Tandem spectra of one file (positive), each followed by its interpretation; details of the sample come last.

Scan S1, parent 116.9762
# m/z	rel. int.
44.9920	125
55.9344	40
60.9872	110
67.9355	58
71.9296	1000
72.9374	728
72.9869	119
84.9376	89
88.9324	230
Reads as inorganic or metal-containing ion. (p = 0.80). tR 8.4 min.

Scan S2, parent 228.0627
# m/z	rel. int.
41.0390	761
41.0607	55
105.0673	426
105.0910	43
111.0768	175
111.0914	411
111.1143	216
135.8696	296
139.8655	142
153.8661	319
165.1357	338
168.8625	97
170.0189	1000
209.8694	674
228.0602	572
Low-mass fragments fit 111.0914 C6H11N2+, 41.0390 C3H5+. tR 8.4 min.

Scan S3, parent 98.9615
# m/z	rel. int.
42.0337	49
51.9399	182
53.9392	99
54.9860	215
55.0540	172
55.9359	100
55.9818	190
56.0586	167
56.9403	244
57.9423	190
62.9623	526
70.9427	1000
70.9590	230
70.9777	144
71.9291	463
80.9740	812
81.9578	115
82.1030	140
Reads as inorganic or metal-containing ion. (p = 0.80). tR 8.5 min.

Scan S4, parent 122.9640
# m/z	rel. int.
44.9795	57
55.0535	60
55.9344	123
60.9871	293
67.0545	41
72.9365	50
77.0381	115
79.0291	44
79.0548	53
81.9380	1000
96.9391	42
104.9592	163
Reads as inorganic or metal-containing ion. (p = 0.80). tR 8.6 min.

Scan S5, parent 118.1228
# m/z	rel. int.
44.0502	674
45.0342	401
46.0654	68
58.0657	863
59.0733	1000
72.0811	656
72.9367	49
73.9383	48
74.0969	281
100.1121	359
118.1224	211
Neutral losses: H2O to 100.1121, C2H6O to 72.0811. Likely N,N-Diethylethanolamine, CCN(CC)CCO (C6H15NO, [M+H]+). Likely class: Organonitrogen compounds. (p = 0.80). tR 8.6 min.
Ranked candidates for C6H15NO [M+H]+: N,N-Diethylethanolamine, CCN(CC)CCO (80%) | something else (20%)

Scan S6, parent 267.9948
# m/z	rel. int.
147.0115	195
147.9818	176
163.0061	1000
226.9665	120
Tentative formulas, best first: C7H10NO6S2+ (81% of fragment height). tR 8.7 min.

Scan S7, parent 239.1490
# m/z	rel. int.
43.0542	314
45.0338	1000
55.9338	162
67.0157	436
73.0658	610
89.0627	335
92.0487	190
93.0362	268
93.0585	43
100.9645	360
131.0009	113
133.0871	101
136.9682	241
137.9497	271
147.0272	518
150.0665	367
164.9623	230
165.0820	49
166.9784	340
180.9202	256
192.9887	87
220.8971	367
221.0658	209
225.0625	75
Ion formula probably C10H23O6+. The call may need more than this one scan. Much of the strong signal is not assigned to this ion. tR 8.7 min.

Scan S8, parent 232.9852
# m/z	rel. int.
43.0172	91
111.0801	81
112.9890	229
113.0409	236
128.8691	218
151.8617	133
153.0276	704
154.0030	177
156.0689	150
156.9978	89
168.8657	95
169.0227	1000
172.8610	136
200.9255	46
Neutral losses: SO3 to 153.0276. Low-mass fragments fit 43.0172 C2H3O+. tR 8.8 min.

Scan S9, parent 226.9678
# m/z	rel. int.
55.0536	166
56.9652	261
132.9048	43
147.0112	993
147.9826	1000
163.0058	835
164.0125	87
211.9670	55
Neutral losses: SO3 to 147.0112. Tentative formulas, best first: C5H7O6S2+ (60% of fragment height). If right, neutral C5H6O6S2, [M+H]+. Under C5H7O6S2+: assigned ions: 163.0058 C5H7O4S+, 147.0112 C5H7O3S+, 55.0536 C4H7+. tR 8.8 min.

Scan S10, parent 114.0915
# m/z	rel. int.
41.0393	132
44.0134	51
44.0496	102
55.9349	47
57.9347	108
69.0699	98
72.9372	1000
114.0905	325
Ion formula probably C6H12NO+. The call may need more than this one scan. Much of the strong signal is not assigned to this ion. tR 8.8 min.

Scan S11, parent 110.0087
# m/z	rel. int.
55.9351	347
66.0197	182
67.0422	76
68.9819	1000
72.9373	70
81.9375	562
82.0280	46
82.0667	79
Reads as inorganic or metal-containing ion. (p = 0.80). tR 8.8 min.

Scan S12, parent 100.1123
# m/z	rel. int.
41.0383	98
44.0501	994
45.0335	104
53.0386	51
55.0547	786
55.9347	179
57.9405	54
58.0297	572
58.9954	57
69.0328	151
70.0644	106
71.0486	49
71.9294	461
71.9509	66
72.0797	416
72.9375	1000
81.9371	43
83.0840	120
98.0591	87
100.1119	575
Neutral losses: C2H4 to 72.0797, C2H7N to 55.0547, C4H8 to 44.0501. Fragments: 72.0797 C4H10N+, 70.0644 C4H8N+, 55.0547 C4H7+, 44.0501 C2H6N+. Ion C6H14N+, likely [M+H]+ of C6H13N; structure open. tR 8.9 min.

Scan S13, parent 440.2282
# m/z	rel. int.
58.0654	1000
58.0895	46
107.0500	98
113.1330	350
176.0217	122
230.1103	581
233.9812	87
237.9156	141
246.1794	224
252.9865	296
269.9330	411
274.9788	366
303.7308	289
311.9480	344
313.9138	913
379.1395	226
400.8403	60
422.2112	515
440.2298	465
Composition C22H34NO8+; not identified further. A better scan would help confirm this. Much of the strong signal is not assigned to this ion. tR 9.0 min.

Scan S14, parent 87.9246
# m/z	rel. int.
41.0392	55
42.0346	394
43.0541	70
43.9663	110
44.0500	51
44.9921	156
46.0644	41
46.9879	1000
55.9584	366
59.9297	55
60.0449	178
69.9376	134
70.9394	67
Reads as inorganic or metal-containing ion. (p = 0.80). tR 9.0 min.

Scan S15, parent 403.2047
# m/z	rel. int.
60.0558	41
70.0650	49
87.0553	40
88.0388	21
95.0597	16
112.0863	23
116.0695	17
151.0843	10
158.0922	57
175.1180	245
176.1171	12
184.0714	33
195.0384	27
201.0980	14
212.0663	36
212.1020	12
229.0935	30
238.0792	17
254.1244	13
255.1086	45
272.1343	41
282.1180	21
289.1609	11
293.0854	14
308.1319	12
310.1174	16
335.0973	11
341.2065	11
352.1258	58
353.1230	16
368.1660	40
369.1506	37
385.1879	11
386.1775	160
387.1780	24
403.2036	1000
Neutral losses: NH3 to 386.1775, H2O + NH3 to 368.1660. Fragment formulas: 386.1775 C14H24N7O6+, 368.1660 C14H22N7O5+, 272.1343 C10H18N5O4+, 175.1180 C6H15N4O2+, 158.0922 C6H12N3O2+, 70.0650 C4H8N+. Tentatively Asn-Asn-Arg, NC(=O)CC(N)C(=O)NC(CC(N)=O)C(=O)NC(CCCN=C(N)N)C(=O)O or a related isomer (C14H26N8O6, [M+H]+). Likely class: Polypeptides. (p = 0.58). tR 9.1 min.
Ranked candidates for C14H26N8O6 [M+H]+: Asn-Asn-Arg, NC(=O)CC(N)C(=O)NC(CC(N)=O)C(=O)NC(CCCN=C(N)N)C(=O)O (58%) | something else (42%)

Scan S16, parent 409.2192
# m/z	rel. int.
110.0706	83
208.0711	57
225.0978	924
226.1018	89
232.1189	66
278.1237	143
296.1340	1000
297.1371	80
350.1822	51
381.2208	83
Assigned ions: 296.1340 C12H18N5O4+, 278.1237 C12H16N5O3+, 225.0978 C9H13N4O3+, 110.0706 C5H8N3+. Ion formula probably C18H29N6O5+. (p = 0.54). tR 9.1 min.

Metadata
Source: Homo sapiens
Instrument: 6545 Q-TOF LC/MS
Study: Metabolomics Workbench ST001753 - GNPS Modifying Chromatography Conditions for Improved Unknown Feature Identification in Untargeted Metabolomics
Tags: GNPS
